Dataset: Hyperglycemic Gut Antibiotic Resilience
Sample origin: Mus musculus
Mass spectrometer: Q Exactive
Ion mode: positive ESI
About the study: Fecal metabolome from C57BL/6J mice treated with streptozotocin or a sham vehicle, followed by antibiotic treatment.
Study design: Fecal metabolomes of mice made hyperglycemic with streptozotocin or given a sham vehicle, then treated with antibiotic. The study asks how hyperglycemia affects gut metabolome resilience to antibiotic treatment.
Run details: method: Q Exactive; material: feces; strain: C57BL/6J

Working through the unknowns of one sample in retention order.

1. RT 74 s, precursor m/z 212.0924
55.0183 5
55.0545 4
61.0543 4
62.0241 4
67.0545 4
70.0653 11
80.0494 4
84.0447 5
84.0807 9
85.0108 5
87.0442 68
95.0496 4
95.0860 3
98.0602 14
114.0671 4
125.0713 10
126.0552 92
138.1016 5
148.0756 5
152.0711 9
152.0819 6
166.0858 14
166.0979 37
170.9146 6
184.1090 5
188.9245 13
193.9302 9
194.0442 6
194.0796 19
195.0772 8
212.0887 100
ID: Mass differences fit CH2O2 to 166.0858. By mass alone: 152.0819 C7H10N3O+, 152.0711 C8H10NO2+, 126.0552 C6H8NO2+, 98.0602 C5H8NO+, 87.0442 C4H7O2+, 84.0807 C5H10N+, 84.0447 C4H6NO+, 70.0653 C4H8N+, 55.0183 C3H3O+. No confident formula. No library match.

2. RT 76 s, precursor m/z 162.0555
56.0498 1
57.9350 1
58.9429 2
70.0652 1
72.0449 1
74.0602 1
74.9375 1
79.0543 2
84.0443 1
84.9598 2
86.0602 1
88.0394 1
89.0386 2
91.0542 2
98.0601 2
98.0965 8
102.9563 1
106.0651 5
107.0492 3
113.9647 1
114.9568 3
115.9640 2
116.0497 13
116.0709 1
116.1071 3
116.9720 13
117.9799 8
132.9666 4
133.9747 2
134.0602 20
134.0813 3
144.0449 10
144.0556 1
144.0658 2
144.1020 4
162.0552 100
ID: Ion formula C9H8NO2+; adduct and structure open. This scan alone may not settle the call.
Possible structures for C9H7NO2 [M+H]+ (probability): 7-Methylisatin, Cc1cccc2c1NC(=O)C2=O, p=8%; quinoline-2,6-diol, Oc1ccc2nc(O)ccc2c1, p=4%; 2,8-Quinolinediol, O=c1ccc2cccc(O)c2[nH]1, p=4%; 5-Methylisatin, Cc1ccc2c(c1)C(=O)C(=O)N2, p=3%; 4-methyl-1H-indole-2,3-dione, Cc1cccc2c1C(=O)C(=O)N2, p=3%; something else, p=78%
Peak assignments: 79.0543: C6H7+; 89.0386: C7H5+; 91.0542: C7H7+; 106.0651: C7H8N+; 107.0492: C7H7O+; 116.0497: C8H6N+; 134.0602: C8H8NO+; 144.0449: C9H6NO+; 162.0552: C9H8NO2+ (precursor)

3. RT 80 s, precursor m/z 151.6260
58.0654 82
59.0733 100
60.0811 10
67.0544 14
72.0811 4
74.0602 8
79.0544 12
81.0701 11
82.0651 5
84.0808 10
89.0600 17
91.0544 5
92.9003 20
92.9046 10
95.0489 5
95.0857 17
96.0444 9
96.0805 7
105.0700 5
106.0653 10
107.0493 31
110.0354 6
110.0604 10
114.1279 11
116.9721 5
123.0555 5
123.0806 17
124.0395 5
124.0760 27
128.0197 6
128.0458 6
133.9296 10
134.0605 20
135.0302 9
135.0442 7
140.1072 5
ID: No confident formula. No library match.

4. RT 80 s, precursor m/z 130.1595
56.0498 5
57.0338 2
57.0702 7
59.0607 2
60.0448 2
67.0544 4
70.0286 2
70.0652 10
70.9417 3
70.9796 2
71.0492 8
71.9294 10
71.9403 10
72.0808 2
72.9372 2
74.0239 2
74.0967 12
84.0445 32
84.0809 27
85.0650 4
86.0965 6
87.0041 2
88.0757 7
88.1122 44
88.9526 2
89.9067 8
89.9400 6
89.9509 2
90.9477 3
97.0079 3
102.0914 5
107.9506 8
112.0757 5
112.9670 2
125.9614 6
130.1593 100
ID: Ion formula probably C8H20N+.

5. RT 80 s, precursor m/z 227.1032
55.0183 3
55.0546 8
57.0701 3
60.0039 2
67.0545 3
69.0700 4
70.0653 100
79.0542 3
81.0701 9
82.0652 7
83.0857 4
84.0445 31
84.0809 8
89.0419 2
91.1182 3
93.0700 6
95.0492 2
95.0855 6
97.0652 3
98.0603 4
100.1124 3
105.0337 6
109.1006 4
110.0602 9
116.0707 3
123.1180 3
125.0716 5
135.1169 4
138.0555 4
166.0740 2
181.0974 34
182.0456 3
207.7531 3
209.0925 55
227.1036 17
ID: [M+H]+ of C10H14N2O4; a weak lead is Cyclo(Pro-Glu), O=C(O)CCC1NC(=O)C2CCCN2C1=O or something close to it.
Possible structures for C10H14N2O4 [M+H]+ (probability): Cyclo(Pro-Glu), O=C(O)CCC1NC(=O)C2CCCN2C1=O, p=69%; something else, p=31%
Peak assignments: 55.0546: C4H7+; 69.0700: C5H9+; 70.0653: C4H8N+; 81.0701: C6H9+; 82.0652: C5H8N+; 83.0857: C6H11+; 84.0445: C4H6NO+; 84.0809: C5H10N+; 93.0700: C7H9+; 95.0855: C7H11+; 105.0337: C7H5O+; 110.0602: C6H8NO+; 125.0716: C6H9N2O+; 181.0974: C9H13N2O2+; 209.0925: C10H13N2O3+; 227.1036: C10H15N2O4+ (precursor)

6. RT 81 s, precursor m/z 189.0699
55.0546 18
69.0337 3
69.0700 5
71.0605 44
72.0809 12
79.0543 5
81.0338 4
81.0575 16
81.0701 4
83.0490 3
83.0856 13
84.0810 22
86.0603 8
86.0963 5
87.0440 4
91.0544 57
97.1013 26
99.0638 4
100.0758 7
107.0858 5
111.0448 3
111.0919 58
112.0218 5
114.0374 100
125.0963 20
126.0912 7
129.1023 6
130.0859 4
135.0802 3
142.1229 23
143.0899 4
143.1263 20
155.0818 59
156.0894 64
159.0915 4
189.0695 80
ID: Mass differences fit H2S to 155.0818, C2H5NO2 to 114.0374. By mass alone: 155.0818 C7H11N2O2+, 129.1023 C6H13N2O+, 125.0963 C8H13O+, 111.0919 C6H11N2+, 107.0858 C8H11+, 100.0758 C5H10NO+, 97.1013 C7H13+, 86.0963 C5H12N+, 86.0603 C4H8NO+, 84.0810 C5H10N+, 83.0856 C6H11+, 79.0543 C6H7+, 72.0809 C4H10N+, 71.0605 C3H7N2+, 55.0546 C4H7+. Candidate ion formulas, none certain: C7H13N2O2S+, score 0.40. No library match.

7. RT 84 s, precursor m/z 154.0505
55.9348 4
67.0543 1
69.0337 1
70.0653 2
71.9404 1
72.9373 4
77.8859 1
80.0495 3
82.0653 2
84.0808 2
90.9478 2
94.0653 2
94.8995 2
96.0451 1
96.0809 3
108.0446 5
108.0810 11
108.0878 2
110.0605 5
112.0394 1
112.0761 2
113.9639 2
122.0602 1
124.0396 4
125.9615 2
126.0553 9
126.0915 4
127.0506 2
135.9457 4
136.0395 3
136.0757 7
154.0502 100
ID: Ion C7H8NO3+, likely [M+H]+ of C7H7NO3; structure open.

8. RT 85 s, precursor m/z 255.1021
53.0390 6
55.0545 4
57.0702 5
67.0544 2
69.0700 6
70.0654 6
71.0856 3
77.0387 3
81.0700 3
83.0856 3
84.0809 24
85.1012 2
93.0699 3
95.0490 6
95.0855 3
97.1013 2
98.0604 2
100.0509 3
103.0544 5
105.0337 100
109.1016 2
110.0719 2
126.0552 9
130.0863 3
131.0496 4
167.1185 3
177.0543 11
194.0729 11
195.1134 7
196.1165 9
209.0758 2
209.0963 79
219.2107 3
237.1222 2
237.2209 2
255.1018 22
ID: Mass differences fit CH2O2 to 209.0963, C6H6 to 177.0543. By mass alone: 103.0544 C8H7+, 84.0809 C5H10N+, 70.0654 C4H8N+, 69.0700 C5H9+, 57.0702 C4H9+, 53.0390 C4H5+. No confident formula. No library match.

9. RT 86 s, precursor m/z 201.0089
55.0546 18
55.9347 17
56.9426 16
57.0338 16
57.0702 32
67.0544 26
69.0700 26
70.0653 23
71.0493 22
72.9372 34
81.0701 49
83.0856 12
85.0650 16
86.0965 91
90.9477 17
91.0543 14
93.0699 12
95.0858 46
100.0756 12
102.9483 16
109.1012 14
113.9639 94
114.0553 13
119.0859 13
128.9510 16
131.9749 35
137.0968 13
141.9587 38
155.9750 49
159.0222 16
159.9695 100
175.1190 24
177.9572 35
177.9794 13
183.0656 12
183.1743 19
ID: Likely iron adduct ion: FeC6H11NO3+. This scan alone may not settle the call.

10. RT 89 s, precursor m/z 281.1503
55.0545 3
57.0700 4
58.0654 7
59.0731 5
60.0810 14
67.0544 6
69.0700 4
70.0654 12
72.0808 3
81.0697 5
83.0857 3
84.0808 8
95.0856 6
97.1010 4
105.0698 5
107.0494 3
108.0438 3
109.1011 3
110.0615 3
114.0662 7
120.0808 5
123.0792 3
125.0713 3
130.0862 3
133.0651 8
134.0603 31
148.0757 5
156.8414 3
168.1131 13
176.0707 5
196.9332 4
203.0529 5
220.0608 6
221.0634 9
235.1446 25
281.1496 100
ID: [M]+ of C14H21N2O4; best candidate, uncertain: C[N+](C)(C)CC(=O)NC(Cc1ccc(O)cc1)C(=O)O.
Possible structures for C14H21N2O4 [M]+ (probability): C[N+](C)(C)CC(=O)NC(Cc1ccc(O)cc1)C(=O)O, p=65%; something else, p=35%
Peak assignments: 55.0545: C4H7+; 57.0700: C4H9+; 58.0654: C3H8N+; 60.0810: C3H10N+; 67.0544: C5H7+; 69.0700: C5H9+; 70.0654: C4H8N+; 72.0808: C4H10N+; 81.0697: C6H9+; 83.0857: C6H11+; 84.0808: C5H10N+; 95.0856: C7H11+; 97.1010: C7H13+; 105.0698: C8H9+; 107.0494: C7H7O+; 108.0438: C6H6NO+; 109.1011: C8H13+; 120.0808: C8H10N+; 125.0713: C6H9N2O+; 130.0862: C6H12NO2+; 133.0651: C9H9O+; 134.0603: C8H8NO+; 148.0757: C9H10NO+; 176.0707: C10H10NO2+; 235.1446: C13H19N2O2+; 281.1496: C14H21N2O4+ (precursor)

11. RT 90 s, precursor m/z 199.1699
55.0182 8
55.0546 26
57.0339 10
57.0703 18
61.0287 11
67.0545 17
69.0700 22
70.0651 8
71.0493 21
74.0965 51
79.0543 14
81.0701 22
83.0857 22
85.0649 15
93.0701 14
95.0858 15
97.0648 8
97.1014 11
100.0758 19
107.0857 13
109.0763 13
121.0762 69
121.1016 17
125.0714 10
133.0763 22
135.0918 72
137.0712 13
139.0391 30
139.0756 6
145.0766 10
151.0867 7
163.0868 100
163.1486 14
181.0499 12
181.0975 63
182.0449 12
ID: Ion C12H23O2+, likely [M+H]+ of C12H22O2; structure open. Some main peaks are unassigned, so the spectrum may be mixed.

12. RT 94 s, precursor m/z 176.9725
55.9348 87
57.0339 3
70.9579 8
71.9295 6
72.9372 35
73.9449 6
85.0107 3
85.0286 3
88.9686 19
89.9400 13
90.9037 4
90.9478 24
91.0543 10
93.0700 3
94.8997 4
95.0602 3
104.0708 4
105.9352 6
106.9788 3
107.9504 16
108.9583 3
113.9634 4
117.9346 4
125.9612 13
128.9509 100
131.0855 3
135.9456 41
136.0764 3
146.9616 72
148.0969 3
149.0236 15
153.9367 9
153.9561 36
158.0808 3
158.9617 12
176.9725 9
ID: Likely inorganic or metal-containing ion.

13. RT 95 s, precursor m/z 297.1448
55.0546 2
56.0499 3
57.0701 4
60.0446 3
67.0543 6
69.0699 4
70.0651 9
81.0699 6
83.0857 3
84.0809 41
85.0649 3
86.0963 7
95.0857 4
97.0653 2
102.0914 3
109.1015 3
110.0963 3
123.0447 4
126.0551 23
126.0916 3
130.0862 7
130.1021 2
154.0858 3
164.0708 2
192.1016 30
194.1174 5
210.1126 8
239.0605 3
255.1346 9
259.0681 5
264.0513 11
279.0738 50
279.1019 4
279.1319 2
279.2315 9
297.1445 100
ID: Ion C14H21N2O5+, likely [M+H]+ of C14H20N2O5; structure open. Likely class: Carboxylic acids and derivatives.
Possible structures for C14H20N2O5 [M+H]+ (probability): CC(=O)NC(CCCCn1ccc(=O)c(O)c1C)C(=O)O (in silico), p=10%; CC(=O)NC(CCCCn1cc(O)c(=O)cc1C)C(=O)O (in silico), p=7%; something else, p=83%
Peak assignments: 55.0546: C4H7+; 56.0499: C3H6N+; 57.0701: C4H9+; 60.0446: C2H6NO+; 67.0543: C5H7+; 69.0699: C5H9+; 70.0651: C4H8N+; 81.0699: C6H9+; 83.0857: C6H11+; 84.0809: C5H10N+; 85.0649: C5H9O+; 86.0963: C5H12N+; 95.0857: C7H11+; 97.0653: C6H9O+; 102.0914: C5H12NO+; 109.1015: C8H13+; 110.0963: C7H12N+; 123.0447: C7H7O2+; 126.0551: C6H8NO2+; 126.0916: C7H12NO+; 130.0862: C6H12NO2+; 154.0858: C8H12NO2+; 164.0708: C9H10NO2+; 192.1016: C11H14NO2+; 194.1174: C11H16NO2+; 210.1126: C11H16NO3+; 255.1346: C12H19N2O4+; 297.1445: C14H21N2O5+ (precursor)

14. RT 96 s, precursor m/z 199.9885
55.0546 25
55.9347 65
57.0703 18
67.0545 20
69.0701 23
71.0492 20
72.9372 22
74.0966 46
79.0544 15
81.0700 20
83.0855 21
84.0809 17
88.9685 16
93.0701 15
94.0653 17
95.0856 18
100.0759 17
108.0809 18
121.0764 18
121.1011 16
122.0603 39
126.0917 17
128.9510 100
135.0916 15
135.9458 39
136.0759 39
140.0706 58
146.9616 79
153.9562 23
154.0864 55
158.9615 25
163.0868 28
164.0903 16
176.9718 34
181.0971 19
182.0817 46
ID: Likely inorganic or metal-containing ion. This scan alone may not settle the call.

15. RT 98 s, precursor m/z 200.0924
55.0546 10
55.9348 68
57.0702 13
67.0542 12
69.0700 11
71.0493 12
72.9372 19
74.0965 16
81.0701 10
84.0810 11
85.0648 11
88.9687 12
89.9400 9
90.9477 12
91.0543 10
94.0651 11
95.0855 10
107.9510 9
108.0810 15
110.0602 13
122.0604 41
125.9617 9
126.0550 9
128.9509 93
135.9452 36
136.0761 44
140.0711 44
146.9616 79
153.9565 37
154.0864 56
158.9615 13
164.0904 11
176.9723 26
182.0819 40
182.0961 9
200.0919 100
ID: Ion formula C9H14NO4+; adduct and structure open. This scan alone may not settle the call.

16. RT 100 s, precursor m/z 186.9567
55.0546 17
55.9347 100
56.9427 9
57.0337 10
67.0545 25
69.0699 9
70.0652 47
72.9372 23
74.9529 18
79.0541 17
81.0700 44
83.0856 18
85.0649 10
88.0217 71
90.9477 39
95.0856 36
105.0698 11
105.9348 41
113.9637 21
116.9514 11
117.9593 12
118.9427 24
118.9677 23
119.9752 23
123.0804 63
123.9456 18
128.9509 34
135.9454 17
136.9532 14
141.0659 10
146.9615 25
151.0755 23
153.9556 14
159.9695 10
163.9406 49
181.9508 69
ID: Likely inorganic or metal-containing ion.
